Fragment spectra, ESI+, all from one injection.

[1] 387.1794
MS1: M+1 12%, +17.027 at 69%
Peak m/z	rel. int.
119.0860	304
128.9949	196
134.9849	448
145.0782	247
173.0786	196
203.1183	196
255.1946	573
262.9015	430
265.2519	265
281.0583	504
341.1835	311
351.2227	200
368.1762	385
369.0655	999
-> Unknown. Eluted at 74.6 min. Energy setting: 35.

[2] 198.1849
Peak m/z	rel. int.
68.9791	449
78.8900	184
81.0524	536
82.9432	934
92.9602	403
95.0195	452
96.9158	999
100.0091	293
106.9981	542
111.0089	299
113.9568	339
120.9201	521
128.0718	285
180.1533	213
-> Best ion formula, uncertain: C12H24NO+. Much of the strong signal is not assigned to this ion. Eluted at 74.7 min. Energy setting: 35.

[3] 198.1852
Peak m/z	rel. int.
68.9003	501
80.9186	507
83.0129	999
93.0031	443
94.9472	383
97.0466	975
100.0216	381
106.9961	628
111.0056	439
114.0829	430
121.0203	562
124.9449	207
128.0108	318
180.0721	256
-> Best ion formula, uncertain: C12H24NO+. Much of the strong signal is not assigned to this ion. Eluted at 74.7 min. Energy setting: 35.

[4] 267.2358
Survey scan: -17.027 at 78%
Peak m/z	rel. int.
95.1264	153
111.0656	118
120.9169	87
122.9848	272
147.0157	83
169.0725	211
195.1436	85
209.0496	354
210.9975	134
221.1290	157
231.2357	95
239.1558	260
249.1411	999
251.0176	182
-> No annotation. Eluted at 74.8 min. Energy setting: 35.

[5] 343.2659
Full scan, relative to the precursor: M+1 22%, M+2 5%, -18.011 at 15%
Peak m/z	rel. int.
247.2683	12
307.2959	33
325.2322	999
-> Best ion formula, uncertain: C20H39O2S+. A better scan would help confirm this. Much of the strong signal is not assigned to this ion. Eluted at 74.9 min. Energy setting: 35.

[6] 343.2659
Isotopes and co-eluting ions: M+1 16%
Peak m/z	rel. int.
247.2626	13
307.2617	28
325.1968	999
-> Best ion formula, uncertain: C20H39O2S+. A better scan would help confirm this. Much of the strong signal is not assigned to this ion. Eluted at 74.9 min. Energy setting: 35.

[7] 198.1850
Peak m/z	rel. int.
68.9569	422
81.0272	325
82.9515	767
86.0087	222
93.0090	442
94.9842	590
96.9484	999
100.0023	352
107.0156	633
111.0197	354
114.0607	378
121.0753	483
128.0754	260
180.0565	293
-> Unknown. Eluted at 75.2 min. Energy setting: 35.

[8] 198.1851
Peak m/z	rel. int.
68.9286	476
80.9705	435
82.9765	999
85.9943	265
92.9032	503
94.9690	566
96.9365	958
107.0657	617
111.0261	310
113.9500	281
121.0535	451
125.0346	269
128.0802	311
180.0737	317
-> Best ion formula, uncertain: C12H24NO+. Much of the strong signal is not assigned to this ion. Eluted at 75.2 min. Energy setting: 35.

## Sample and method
Acquired on: LTQ-FT (Thermo Fisher Scientific)
Sample metadata: blank or medium control
Title: LC-MS analysis of parsley
Accession: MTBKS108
